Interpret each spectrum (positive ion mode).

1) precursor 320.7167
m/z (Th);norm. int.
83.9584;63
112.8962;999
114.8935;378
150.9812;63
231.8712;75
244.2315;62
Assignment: Reads as inorganic or metal-containing ion. A better scan would help confirm this. Eluted at 21.4 min. Collision energy 35.

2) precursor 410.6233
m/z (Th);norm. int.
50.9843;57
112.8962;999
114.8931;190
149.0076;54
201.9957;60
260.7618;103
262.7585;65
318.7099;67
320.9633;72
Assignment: Reads as inorganic or metal-containing ion. A better scan would help confirm this. Eluted at 21.4 min. Collision energy 35.

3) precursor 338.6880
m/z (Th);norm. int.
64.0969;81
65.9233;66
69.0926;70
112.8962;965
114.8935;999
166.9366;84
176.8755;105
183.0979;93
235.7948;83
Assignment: Reads as inorganic or metal-containing ion. A better scan would help confirm this. Eluted at 21.3 min. Collision energy 35.

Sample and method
Sample origin: Vibrio cholerae
Instrument: Thermo Fusion Orbitrap
Study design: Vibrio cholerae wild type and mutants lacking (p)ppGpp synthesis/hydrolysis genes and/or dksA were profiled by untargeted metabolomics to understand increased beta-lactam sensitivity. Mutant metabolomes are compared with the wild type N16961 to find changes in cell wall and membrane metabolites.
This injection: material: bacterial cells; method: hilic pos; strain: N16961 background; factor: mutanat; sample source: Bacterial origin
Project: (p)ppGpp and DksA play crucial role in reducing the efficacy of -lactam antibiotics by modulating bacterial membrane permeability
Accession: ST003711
